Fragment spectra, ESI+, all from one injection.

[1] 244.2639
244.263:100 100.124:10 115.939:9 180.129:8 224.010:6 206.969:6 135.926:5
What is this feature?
Ion formula probably C15H34NO+. RT 3.1 min.

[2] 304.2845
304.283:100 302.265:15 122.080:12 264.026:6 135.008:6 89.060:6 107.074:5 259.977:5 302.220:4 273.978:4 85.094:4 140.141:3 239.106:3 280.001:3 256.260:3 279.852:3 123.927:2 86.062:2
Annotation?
Ion formula probably C17H38NO3+. This scan alone may not settle the call. RT 3.1 min.

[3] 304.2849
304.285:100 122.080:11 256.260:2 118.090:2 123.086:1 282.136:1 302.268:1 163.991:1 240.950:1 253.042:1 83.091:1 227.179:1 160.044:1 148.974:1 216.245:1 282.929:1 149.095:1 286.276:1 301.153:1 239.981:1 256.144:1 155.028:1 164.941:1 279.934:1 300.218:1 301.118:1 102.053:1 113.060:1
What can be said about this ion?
Fragment formulas: 286.276 C17H36NO2+, 122.080 C4H12NO3+, 113.060 C6H9O2+. Ion formula probably C17H38NO3+. (p = 0.89). RT 3.1 min.

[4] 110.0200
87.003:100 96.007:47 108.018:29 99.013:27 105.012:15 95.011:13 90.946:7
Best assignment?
Probably not a sample metabolite as such: magnesium adduct ion, MgC2H7O2Na+. This scan alone may not settle the call. (p = 0.80). RT 2.5 min.

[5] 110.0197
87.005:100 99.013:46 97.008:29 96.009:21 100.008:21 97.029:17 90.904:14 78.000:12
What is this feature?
Probably not a sample metabolite as such: magnesium adduct ion, MgC2H7O2Na+. (p = 0.81). RT 2.6 min.

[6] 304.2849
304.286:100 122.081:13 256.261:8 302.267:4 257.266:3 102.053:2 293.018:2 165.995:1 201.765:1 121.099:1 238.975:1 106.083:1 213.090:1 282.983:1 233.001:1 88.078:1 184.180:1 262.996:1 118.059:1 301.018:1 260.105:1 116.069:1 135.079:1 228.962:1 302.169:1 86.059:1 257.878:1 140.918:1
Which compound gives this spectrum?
Ion formula probably C17H38NO3+. RT 3.1 min.

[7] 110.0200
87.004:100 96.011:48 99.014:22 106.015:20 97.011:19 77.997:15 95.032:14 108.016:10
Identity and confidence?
Probably not a sample metabolite as such: magnesium adduct ion, MgC2H7O2Na+. This scan alone may not settle the call. (p = 0.79). RT 2.5 min.

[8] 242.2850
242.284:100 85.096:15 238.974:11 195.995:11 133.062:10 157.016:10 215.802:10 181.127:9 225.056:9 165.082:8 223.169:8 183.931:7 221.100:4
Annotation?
Ion formula probably C16H36N+. RT 2.8 min.

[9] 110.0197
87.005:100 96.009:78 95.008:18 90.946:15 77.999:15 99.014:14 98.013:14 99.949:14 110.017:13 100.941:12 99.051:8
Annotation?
Probably not a sample metabolite as such: magnesium adduct ion, MgC2H7O2Na+. This scan alone may not settle the call. (p = 0.80). RT 2.9 min.

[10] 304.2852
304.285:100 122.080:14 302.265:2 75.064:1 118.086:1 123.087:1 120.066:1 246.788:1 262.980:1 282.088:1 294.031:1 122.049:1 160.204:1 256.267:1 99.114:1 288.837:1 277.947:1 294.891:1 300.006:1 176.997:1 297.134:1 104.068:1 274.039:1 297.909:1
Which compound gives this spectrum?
Main product ions: 122.080 C4H12NO3+, 118.086 C5H12NO2+. Ion formula probably C17H38NO3+. (p = 0.58). RT 3.1 min.

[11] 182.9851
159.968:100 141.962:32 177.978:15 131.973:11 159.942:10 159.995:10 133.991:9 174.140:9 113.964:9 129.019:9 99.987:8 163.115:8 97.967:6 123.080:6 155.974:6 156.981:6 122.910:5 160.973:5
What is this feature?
Likely inorganic or metal-containing ion. (p = 0.80). RT 2.2 min.

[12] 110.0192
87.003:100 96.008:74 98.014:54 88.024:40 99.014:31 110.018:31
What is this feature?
Probably not a sample metabolite as such: magnesium adduct ion, MgC2H7O2Na+. This scan alone may not settle the call. (p = 0.78). RT 2.5 min.

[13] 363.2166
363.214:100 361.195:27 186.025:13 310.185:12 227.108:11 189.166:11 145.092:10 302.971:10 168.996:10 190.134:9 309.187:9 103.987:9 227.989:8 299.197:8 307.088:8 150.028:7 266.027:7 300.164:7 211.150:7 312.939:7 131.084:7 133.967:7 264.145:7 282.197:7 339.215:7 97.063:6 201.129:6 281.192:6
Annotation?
Precursor loses 3 H2O to 309.187. Assigned ions: 309.187 C21H25O2+, 281.192 C20H25O+, 211.150 C16H19+, 201.129 C14H17O+, 189.166 C14H21+. Ion formula probably C21H31O5+. RT 2.5 min.

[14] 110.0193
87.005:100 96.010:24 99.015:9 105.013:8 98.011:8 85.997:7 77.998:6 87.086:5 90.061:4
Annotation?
Probably not a sample metabolite as such: magnesium adduct ion, MgC2H7O2Na+. (p = 0.81). RT 2.6 min.

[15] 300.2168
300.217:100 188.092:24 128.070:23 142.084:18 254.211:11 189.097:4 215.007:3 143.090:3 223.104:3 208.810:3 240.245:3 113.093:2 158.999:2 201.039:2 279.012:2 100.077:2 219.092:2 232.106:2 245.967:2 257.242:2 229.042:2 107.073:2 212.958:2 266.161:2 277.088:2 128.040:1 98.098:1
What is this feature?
Precursor loses CH2O2 to 254.211. C16H30NO4+; most likely C16H29NO4 as [M+H]+. No structure assigned. This scan alone may not settle the call. (p = 0.78). RT 2.6 min.

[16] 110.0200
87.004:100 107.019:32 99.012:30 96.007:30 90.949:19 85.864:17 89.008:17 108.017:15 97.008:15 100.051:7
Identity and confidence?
Probably not a sample metabolite as such: magnesium adduct ion, MgC2H7O2Na+. This scan alone may not settle the call. (p = 0.77). RT 2.9 min.

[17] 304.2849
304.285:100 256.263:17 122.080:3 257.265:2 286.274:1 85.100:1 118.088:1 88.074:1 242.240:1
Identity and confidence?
Fragments: 256.263 C16H34NO+, 122.080 C4H12NO3+. Tentatively N,N-bis(2-hydroxyethyl)tridecan-1-amine oxide, CCCCCCCCCCCCC[N+]([O-])(CCO)CCO or a related isomer (C17H37NO3, [M+H]+). Likely class: Organonitrogen compounds. (p = 0.52). RT 3.1 min.
Candidates for C17H37NO3 [M+H]+, with the chance of each: N,N-bis(2-hydroxyethyl)tridecan-1-amine oxide, CCCCCCCCCCCCC[N+]([O-])(CCO)CCO, p=40% | other, p=60%

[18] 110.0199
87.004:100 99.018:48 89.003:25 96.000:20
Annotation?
Probably not a sample metabolite as such: magnesium adduct ion, MgC2H7O2Na+. This scan alone may not settle the call. (p = 0.79). RT 2.3 min.

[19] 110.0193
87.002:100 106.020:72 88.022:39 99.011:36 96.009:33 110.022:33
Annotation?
Probably not a sample metabolite as such: magnesium adduct ion, MgC2H7O2Na+. This scan alone may not settle the call. (p = 0.79). RT 2.7 min.

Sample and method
Sample origin: Mus musculus
MS platform: Bruker impact HD (Q-TOF)
This injection: time: embryonic day 17.5
Title: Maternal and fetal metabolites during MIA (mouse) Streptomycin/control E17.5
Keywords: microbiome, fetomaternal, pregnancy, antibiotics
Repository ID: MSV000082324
